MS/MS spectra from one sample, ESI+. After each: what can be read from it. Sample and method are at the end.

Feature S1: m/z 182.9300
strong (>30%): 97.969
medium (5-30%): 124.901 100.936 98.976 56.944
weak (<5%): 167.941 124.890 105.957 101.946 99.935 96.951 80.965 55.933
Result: Reads as inorganic or metal-containing ion. Estimated probability 0.80. RT 0.9 min.

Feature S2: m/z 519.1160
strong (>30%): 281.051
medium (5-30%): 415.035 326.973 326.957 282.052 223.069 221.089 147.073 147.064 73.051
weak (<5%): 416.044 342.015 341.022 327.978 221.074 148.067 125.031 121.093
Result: Reads as siloxane background ion. Estimated probability 0.95. RT 11.9 min.

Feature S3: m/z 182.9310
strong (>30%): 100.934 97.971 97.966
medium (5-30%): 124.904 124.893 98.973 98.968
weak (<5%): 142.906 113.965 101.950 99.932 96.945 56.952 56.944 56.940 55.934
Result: Reads as inorganic or metal-containing ion. Estimated probability 0.80. RT 1.7 min.

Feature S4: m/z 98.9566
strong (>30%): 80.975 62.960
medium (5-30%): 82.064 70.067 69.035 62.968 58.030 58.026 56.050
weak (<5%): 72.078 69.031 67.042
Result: Reads as inorganic or metal-containing ion. Estimated probability 0.80. RT 9.0 min.

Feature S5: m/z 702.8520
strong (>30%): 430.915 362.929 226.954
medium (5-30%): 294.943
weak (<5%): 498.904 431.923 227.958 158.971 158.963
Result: Likely salt cluster ion: C7H9N2O21Na9K+. Estimated probability 0.57. RT 0.4 min.

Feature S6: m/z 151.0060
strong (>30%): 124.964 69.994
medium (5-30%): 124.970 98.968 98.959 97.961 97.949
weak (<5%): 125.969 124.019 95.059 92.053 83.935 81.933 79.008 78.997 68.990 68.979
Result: Reads as inorganic or metal-containing ion. A better scan would help confirm this. Estimated probability 0.78. RT 10.5 min.

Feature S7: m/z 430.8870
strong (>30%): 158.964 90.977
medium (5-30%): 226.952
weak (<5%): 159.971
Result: Likely salt cluster ion: C3H6O11S2F3Na4+. Estimated probability 0.92. RT 0.4 min.

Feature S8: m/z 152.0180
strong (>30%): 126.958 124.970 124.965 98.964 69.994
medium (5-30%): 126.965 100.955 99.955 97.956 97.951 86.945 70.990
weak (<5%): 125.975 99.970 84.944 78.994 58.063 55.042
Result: Reads as inorganic or metal-containing ion. Estimated probability 0.80. RT 10.7 min.

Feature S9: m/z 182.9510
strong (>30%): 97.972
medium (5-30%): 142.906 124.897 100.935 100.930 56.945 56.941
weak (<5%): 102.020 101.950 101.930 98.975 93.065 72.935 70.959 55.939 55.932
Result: Reads as inorganic or metal-containing ion. Estimated probability 0.80. RT 2.0 min.

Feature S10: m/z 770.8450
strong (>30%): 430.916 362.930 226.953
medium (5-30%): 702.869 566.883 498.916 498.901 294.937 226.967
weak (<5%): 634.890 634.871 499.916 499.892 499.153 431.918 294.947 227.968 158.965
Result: Likely salt cluster ion: C11H7O18F6Na10+. Estimated probability 0.90. RT 0.4 min.

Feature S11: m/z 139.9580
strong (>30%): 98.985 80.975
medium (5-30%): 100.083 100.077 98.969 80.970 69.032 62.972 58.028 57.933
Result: Reads as inorganic or metal-containing ion. Estimated probability 0.80. RT 9.2 min.

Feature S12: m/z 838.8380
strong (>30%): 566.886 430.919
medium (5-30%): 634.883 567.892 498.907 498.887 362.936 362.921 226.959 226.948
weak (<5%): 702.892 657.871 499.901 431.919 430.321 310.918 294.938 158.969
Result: Likely salt cluster ion: C12H8O20F6Na11+. Estimated probability 0.92. RT 0.4 min.

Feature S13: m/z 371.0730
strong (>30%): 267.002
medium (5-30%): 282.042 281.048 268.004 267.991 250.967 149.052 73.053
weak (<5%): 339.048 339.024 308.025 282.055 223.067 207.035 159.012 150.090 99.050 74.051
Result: Reads as siloxane background ion. A better scan would help confirm this. Estimated probability 0.82. RT 12.6 min.

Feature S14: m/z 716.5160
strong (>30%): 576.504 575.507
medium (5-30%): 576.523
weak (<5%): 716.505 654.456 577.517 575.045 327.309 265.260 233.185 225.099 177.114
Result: A weak lead: PE 34:2, C39H74NO8P, [M+H]+. A better scan would help confirm this. Estimated probability 0.57. RT 12.7 min.
Annotated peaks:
  575.507: C37H67O4+ loss of C2H8NO4P

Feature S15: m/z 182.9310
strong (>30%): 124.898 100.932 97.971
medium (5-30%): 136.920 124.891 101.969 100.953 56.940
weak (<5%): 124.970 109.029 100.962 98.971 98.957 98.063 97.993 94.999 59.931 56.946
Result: Reads as inorganic or metal-containing ion. Estimated probability 0.80. RT 0.4 min.

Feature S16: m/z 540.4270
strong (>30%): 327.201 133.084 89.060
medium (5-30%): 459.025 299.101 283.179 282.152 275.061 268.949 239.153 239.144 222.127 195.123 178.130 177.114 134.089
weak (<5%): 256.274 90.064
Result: Tentative composition C31H58NO6+. The call may need more than this one scan. Much of the strong signal is not assigned to this ion. RT 11.4 min.

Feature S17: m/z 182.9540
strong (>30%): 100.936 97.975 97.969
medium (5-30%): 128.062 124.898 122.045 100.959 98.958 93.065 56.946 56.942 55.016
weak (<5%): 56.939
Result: Reads as inorganic or metal-containing ion. Estimated probability 0.80. RT 4.2 min.

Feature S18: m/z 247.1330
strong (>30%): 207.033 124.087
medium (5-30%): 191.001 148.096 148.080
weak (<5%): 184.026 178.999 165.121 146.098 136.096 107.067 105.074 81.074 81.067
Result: Reads as siloxane background ion. Estimated probability 0.95. RT 11.9 min.

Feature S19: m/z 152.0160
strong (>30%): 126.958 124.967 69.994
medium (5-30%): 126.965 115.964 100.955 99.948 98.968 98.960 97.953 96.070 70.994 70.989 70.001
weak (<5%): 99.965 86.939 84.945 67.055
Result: Reads as inorganic or metal-containing ion. Estimated probability 0.80. RT 10.4 min.

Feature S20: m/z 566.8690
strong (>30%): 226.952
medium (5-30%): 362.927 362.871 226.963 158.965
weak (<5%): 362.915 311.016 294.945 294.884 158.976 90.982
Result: Reads as inorganic or metal-containing ion. Estimated probability 0.80. RT 0.4 min.

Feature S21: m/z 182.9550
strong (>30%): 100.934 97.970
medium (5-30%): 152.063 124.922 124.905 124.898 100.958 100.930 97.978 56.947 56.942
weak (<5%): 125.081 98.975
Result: Reads as inorganic or metal-containing ion. Estimated probability 0.80. RT 5.0 min.

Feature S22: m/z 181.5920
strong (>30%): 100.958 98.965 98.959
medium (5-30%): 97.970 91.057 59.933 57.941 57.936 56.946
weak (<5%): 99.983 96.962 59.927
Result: Reads as inorganic or metal-containing ion. Estimated probability 0.80. RT 11.2 min.

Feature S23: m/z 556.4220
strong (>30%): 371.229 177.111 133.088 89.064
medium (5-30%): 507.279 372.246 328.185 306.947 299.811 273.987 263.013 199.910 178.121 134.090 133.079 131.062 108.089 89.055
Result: Tentative composition C31H58NO7+. Estimated probability 0.74. RT 10.5 min.

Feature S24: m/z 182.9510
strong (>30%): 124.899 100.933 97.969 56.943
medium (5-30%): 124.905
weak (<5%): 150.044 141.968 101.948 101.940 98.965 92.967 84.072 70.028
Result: Reads as inorganic or metal-containing ion. Estimated probability 0.80. RT 1.2 min.

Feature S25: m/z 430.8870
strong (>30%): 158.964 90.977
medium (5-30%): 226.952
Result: Likely salt cluster ion: C3H6O11S2F3Na4+. Estimated probability 0.92. RT 0.4 min.

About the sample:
Source given for the study: cover crops
Preparation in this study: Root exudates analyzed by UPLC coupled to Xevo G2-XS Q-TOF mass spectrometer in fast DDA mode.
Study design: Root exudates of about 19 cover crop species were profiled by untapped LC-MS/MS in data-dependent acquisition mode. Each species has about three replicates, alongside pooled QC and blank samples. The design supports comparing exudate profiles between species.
This injection: material: root exudate
Data set: CoverCrop RootExudates LCMS/MS DDA
